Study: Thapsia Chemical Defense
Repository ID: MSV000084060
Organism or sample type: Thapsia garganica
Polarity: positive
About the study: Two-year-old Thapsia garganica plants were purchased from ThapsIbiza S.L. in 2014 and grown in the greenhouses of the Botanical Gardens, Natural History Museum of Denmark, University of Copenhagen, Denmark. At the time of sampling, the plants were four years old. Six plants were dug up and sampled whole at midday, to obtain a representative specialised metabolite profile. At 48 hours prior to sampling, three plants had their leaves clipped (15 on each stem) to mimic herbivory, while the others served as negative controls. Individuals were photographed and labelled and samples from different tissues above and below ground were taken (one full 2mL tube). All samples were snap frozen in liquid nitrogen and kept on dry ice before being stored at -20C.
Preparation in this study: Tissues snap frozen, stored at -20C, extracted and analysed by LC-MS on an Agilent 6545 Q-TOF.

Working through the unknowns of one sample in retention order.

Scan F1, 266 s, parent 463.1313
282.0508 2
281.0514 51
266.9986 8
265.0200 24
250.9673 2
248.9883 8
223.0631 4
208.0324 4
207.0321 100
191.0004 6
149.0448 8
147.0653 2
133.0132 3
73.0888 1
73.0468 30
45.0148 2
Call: Likely siloxane background ion.

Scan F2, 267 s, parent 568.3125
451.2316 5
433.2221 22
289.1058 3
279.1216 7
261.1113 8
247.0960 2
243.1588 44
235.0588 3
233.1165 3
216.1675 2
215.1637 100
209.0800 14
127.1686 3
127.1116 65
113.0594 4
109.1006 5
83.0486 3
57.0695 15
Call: Ion C29H46NO10+, likely [M+NH4]+ of C29H42O10; structure open.
Assigned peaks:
  451.2316 C24H35O8+ (loss of C5H11NO2)
  433.2221 C24H33O7+ (loss of C5H13NO3)
  279.1216 C15H19O5+
  261.1113 C15H17O4+
  243.1588 C13H23O4+
  215.1637 C12H23O3+
  209.0800 C11H13O4+
  127.1116 C8H15O+
  109.1006 C8H13+
  57.0695 C4H9+
Candidates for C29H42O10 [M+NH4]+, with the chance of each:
  Neohelmanthicin B, CC=C(C)C(=O)OC(c1cc(OC)c2c(c1)OCO2)C(C)OC(=O)C(C)(O)C(C)OC(=O)CCCCCCC, p=0.43
  not listed, p=0.57

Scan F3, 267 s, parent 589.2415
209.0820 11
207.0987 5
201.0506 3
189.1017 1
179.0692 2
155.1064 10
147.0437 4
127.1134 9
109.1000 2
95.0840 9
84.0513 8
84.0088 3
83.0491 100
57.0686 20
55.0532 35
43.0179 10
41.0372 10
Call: Ion C29H42KO10+, likely [M+K]+ of C29H42O10; structure open. This ion alone may not settle the call.
Assigned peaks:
  155.1064 C9H15O2+
  83.0491 C5H7O+
  57.0686 C4H9+
  55.0532 C4H7+
  43.0179 C2H3O+

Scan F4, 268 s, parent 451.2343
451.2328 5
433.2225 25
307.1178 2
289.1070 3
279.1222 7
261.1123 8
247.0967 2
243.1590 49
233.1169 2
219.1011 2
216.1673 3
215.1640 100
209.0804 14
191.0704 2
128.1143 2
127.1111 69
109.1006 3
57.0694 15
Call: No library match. Candidate ion formulas, none certain: C24H35O8+ (93% of fragment height); C25H31N4O4+ (93% of fragment height). Top candidate: [M+H]+ of C24H34O8. If C24H35O8+: fragment formulas: 433.2225 C24H33O7+, 279.1222 C15H19O5+, 261.1123 C15H17O4+, 243.1590 C13H23O4+, 215.1640 C12H23O3+, 209.0804 C11H13O4+, 127.1111 C8H15O+, 57.0694 C4H9+. Precursor loses H2O to 433.2225.

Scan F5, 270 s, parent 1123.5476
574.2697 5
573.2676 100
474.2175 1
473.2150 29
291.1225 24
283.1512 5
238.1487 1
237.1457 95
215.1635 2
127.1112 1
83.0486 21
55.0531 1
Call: Tentative composition C58H84NaO20+.
Assigned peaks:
  291.1225 C16H19O5+
  237.1457 C12H22NaO3+
  83.0486 C5H7O+

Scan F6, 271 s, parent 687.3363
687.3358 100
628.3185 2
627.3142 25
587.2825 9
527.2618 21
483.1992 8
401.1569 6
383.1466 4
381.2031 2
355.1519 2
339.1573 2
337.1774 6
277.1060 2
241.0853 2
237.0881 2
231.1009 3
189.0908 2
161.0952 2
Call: [M+Na]+ of C35H52O12; a weak lead is CC=C(C)C(=O)OC1C(C)=C2C(C1OC(=O)CCCCCCC)C(C)(OC(C)=O)CC(OC(=O)C(C)CC)C1(O)C2OC(=O)C1(C)O or something close to it.
Assigned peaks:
  687.3358 precursor
  483.1992 C25H32NaO8+
  277.1060 C15H17O5+
  241.0853 C15H13O3+
  237.0881 C14H14NaO2+
  231.1009 C14H15O3+
  189.0908 C12H13O2+
  161.0952 C11H13O+
Candidates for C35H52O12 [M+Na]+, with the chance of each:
  CC=C(C)C(=O)OC1C(C)=C2C(C1OC(=O)CCCCCCC)C(C)(OC(C)=O)CC(OC(=O)C(C)CC)C1(O)C2OC(=O)C1(C)O, p=0.22
  CC=C(C)C(=O)OC1C(C)=C2C(C1OC(=O)CCCC(C)CC)C(C)(OC(C)=O)CC(OC(=O)C(C)CC)C1(O)C2OC(=O)C1(C)O, p=0.07
  CC=C(C)C(=O)OC1C(C)=C2C(C1OC(=O)CCCCC(C)C)C(C)(OC(C)=O)CC(OC(=O)C(C)CC)C1(O)C2OC(=O)C1(C)O, p=0.03
  not listed, p=0.68

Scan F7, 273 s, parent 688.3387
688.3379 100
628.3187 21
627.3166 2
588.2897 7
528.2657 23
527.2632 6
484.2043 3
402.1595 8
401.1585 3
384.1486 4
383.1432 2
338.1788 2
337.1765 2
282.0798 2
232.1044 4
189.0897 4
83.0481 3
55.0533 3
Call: Ion C35H52NaO12+, likely [M+Na]+ of C35H52O12; structure open. The selected precursor is its M+1 isotope peak.

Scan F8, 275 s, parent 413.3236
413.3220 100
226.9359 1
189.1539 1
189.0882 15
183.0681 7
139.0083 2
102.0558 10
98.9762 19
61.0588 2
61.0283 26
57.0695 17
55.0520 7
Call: Ion C22H46NaO5+, likely [M+Na]+ of C22H46O5; structure open. A better scan would help confirm this.
Assigned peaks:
  413.3220 precursor
  61.0283 C2H5O2+
  57.0695 C4H9+
Candidates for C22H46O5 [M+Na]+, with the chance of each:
  2-[2-[2-(2-tetradecoxyethoxy)ethoxy]ethoxy]ethanol, CCCCCCCCCCCCCCOCCOCCOCCOCCO, p=0.35
  not listed, p=0.65

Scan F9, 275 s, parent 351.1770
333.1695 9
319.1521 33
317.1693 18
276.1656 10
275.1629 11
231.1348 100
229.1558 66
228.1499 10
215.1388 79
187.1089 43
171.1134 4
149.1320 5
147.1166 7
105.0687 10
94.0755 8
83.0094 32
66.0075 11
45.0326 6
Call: Ion C17H28NaO6+, likely [M+Na]+ of C17H28O6; structure open.
Assigned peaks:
  319.1521 C16H24NaO5+ (loss of CH4O)
  275.1629 C17H23O3+ (loss of H5NaO3)
  231.1348 C13H20NaO2+ (loss of C4H8O4)
  229.1558 C14H22NaO+ (loss of C3H6O5)
  228.1499 C16H20O+•
  215.1388 C13H20NaO+ (loss of C4H8O5)
  187.1089 C11H16NaO+ (loss of C6H12O5)
  149.1320 C11H17+
  147.1166 C11H15+
  105.0687 C8H9+
  83.0094 C2H4NaO2+
  45.0326 C2H5O+

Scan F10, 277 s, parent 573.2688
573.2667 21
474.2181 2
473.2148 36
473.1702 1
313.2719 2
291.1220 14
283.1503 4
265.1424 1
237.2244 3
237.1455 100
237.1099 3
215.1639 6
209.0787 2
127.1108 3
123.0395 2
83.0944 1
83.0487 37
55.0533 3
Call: [M+Na]+ of C29H42O10, probably Neohelmanthicin B, CC=C(C)C(=O)OC(c1cc(OC)c2c(c1)OCO2)C(C)OC(=O)C(C)(O)C(C)OC(=O)CCCCCCC.
Assigned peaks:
  573.2667 precursor
  291.1220 C16H19O5+ from *C(C)C(OC(=O)C(C)=CC)c1cc(OC)c2c(c1)OCO2
  283.1503 C13H24NaO5+
  237.1455 C12H22NaO3+
  215.1639 C12H23O3+ from *C(C)(O)C(C)OC(=O)CCCCCCC
  83.0487 C5H7O+ from *C(=O)C(C)=CC
Candidates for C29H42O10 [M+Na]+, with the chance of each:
  Neohelmanthicin B, CC=C(C)C(=O)OC(c1cc(OC)c2c(c1)OCO2)C(C)OC(=O)C(C)(O)C(C)OC(=O)CCCCCCC, p=0.71
  not listed, p=0.29

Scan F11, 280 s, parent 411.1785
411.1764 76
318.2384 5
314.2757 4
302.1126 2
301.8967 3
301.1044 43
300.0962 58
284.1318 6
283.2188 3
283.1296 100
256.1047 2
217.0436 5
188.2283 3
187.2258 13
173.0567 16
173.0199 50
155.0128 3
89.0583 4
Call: Ion C22H28NaO6+, likely [M+Na]+ of C22H28O6; structure open.
Assigned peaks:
  411.1764 precursor
  300.0962 C15H17NaO5+•
  283.1296 C16H20NaO3+ (loss of C6H8O3)
  173.0567 C9H10NaO2+
  173.0199 C8H6NaO3+

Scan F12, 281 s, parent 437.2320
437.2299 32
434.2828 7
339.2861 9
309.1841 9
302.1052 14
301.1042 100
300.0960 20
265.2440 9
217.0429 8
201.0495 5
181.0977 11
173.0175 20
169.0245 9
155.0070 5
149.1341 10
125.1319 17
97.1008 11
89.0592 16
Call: Tentative composition C25H34NaO5+. A better scan would help confirm this.
Assigned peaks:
  437.2299 precursor
  309.1841 C21H25O2+ (loss of C4H9NaO3)
  300.0960 C15H17NaO5+•
  169.0245 C9H6NaO2+
  125.1319 C9H17+
  97.1008 C7H13+

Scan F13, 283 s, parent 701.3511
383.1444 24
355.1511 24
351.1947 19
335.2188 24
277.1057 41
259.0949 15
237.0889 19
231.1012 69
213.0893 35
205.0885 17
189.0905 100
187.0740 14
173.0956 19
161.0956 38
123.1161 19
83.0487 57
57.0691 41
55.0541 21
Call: Tentative composition C36H54NaO12+.
Assigned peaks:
  383.1444 C20H24NaO6+
  351.1947 C23H27O3+
  277.1057 C15H17O5+
  231.1012 C14H15O3+
  213.0893 C14H13O2+
  189.0905 C12H13O2+
  187.0740 C12H11O2+
  173.0956 C12H13O+
  161.0956 C11H13O+
  123.1161 C9H15+
  83.0487 C5H7O+
  57.0691 C4H9+
  55.0541 C4H7+

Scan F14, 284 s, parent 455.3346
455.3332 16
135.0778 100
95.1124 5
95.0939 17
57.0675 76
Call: Tentative composition C24H48NaO6+.
Assigned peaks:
  455.3332 precursor
  135.0778 C7H12NaO+

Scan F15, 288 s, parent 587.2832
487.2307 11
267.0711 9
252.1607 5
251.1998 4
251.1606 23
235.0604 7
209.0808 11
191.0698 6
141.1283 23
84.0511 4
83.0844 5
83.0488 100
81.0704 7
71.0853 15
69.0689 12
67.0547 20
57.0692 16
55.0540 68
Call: Ion C30H44NaO10+, likely [M+Na]+ of C30H44O10; structure open.
Assigned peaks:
  267.0711 C9H15O9+
  251.1606 C13H24NaO3+
  235.0604 C12H11O5+
  209.0808 C11H13O4+
  191.0698 C11H11O3+
  83.0844 C6H11+
  83.0488 C5H7O+
  81.0704 C6H9+
  71.0853 C5H11+
  69.0689 C5H9+
  67.0547 C5H7+
  57.0692 C4H9+
  55.0540 C4H7+
Candidates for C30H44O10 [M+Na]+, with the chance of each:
  CC=C(C)C(=O)OC(c1cc(OC)c2c(c1)OCO2)C(C)OC(=O)C(C)(O)C(C)OC(=O)CCCCCCCC (in silico), p=0.15
  not listed, p=0.85

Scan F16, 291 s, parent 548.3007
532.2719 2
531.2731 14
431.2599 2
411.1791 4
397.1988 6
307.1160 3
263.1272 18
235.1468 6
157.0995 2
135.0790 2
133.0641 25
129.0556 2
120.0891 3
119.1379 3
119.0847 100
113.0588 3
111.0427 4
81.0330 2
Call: Ion C33H42NO6+, likely [M+NH4]+ of C33H38O6; structure open. A better scan would help confirm this.
Assigned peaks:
  531.2731 C33H39O6+ (loss of NH3)
  411.1791 C24H27O6+ (loss of C9H15N)
  397.1988 C24H29O5+ (loss of C9H13NO)
  263.1272 C15H19O4+
  235.1468 C18H19+
  133.0641 C9H9O+
  119.0847 C9H11+

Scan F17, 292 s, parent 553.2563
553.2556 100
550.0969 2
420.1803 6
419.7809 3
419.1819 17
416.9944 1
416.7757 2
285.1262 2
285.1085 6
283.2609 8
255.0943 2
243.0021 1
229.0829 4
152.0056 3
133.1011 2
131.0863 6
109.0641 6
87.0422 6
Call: Ion C33H38NaO6+, likely [M+Na]+ of C33H38O6; structure open. This ion alone may not settle the call.
Assigned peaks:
  553.2556 precursor
  285.1262 C21H17O+
  285.1085 C15H18NaO4+
  229.0829 C12H14NaO3+
  133.1011 C10H13+
  109.0641 C7H9O+

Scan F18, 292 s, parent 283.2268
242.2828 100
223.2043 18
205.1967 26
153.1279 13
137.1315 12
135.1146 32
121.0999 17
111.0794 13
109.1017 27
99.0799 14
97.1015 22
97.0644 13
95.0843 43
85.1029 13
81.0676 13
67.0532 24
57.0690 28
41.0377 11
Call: Tentative composition C17H31O3+.
Assigned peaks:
  223.2043 C15H27O+ (loss of C2H4O2)
  153.1279 C10H17O+ (loss of C7H14O2)
  137.1315 C10H17+ (loss of C7H14O3)
  121.0999 C9H13+ (loss of C8H18O3)
  111.0794 C7H11O+ (loss of C10H20O2)
  109.1017 C8H13+ (loss of C9H18O3)
  99.0799 C6H11O+ (loss of C11H20O2)
  97.1015 C7H13+ (loss of C10H18O3)
  97.0644 C6H9O+ (loss of C11H22O2)
  95.0843 C7H11+ (loss of C10H20O3)
  67.0532 C5H7+
  57.0690 C4H9+
  41.0377 C3H5+

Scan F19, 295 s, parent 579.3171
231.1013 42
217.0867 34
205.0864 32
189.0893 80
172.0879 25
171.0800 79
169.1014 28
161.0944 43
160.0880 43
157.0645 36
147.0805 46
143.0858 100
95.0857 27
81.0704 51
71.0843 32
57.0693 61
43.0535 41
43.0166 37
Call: Ion C31H47O10+, likely [M+H]+ of C31H46O10; structure open.
Assigned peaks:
  231.1013 C14H15O3+
  205.0864 C12H13O3+
  189.0893 C12H13O2+
  172.0879 C12H12O+•
  171.0800 C12H11O+
  169.1014 C13H13+
  160.0880 C11H12O+•
  157.0645 C11H9O+
  147.0805 C10H11O+
  143.0858 C11H11+
  95.0857 C7H11+
  81.0704 C6H9+
  71.0843 C5H11+
  57.0693 C4H9+
  43.0535 C3H7+

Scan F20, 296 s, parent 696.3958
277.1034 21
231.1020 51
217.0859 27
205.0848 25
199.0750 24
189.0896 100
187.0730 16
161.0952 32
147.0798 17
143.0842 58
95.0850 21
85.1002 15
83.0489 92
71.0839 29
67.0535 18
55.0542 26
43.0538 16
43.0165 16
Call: [M+NH4]+ of C36H54O12; a weak lead is CC=C(C)C(=O)OC1C(C)=C2C(C1OC(=O)CCCCCCC)C(C)(OC(=O)CCC)CC(OC(=O)CCC)C1(O)C2OC(=O)C1(C)O or something close to it.
Assigned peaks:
  231.1020 C14H15O3+
  217.0859 C13H13O3+
  205.0848 C12H13O3+
  199.0750 C13H11O2+
  189.0896 C12H13O2+
  161.0952 C11H13O+
  147.0798 C10H11O+
  143.0842 C11H11+
  95.0850 C7H11+
  85.1002 C6H13+
  83.0489 C5H7O+
  67.0535 C5H7+
  55.0542 C4H7+
  43.0538 C3H7+
Candidates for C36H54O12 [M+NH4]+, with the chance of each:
  CC=C(C)C(=O)OC1C(C)=C2C(C1OC(=O)CCCCCCC)C(C)(OC(=O)CCC)CC(OC(=O)CCC)C1(O)C2OC(=O)C1(C)O, p=0.23
  not listed, p=0.77

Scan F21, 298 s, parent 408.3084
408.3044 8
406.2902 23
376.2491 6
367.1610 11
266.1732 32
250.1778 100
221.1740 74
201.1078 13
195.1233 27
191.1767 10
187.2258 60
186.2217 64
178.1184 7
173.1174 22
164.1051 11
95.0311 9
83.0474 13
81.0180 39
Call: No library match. Candidate ion formulas, none certain: C24H42NO4+ (49% of fragment height). Fragments with one fitting formula: 173.1174 C9H17O3+.

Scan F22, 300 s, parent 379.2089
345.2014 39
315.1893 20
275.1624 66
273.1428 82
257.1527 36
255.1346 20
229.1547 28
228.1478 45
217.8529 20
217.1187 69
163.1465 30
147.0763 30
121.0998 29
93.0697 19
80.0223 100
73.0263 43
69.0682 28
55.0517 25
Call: Ion C19H32NaO6+, likely [M+Na]+ of C19H32O6; structure open. A better scan would help confirm this.
Assigned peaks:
  257.1527 C17H21O2+ (loss of C2H11NaO4)
  229.1547 C14H22NaO+ (loss of C5H10O5)
  228.1478 C14H21NaO+•
  217.1187 C12H18NaO2+ (loss of C7H14O4)
  163.1465 C12H19+
  121.0998 C9H13+
  93.0697 C7H9+

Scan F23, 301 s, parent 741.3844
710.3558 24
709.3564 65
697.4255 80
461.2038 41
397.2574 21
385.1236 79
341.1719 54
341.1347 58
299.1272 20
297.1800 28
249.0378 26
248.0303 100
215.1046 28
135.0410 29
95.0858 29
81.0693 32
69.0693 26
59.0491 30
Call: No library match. No formula scored well. Precursor loses CH4O to 709.3564. Fragments with one fitting formula: 95.0858 C7H11+, 81.0693 C6H9+, 69.0693 C5H9+, 59.0491 C3H7O+.

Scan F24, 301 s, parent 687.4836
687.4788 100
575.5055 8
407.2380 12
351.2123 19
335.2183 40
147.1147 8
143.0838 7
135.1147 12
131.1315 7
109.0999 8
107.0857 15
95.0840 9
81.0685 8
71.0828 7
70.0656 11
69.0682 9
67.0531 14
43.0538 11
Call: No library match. No formula scored well. Fragments with one fitting formula: 107.0857 C8H11+, 70.0656 C4H8N+, 43.0538 C3H7+.

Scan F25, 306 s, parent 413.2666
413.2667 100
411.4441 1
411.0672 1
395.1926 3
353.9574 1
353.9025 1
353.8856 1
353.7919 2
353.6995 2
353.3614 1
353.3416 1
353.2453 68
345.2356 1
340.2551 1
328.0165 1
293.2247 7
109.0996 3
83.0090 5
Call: Tentative composition C24H38NaO4+.
Assigned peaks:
  413.2667 precursor
  83.0090 C2H4NaO2+
Candidates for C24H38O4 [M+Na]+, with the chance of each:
  CC(=O)OC1CC2C(C)(C)CCCC2(C)C23CCC(C)(C2)C(OC(C)=O)CC13, p=0.35
  not listed, p=0.65
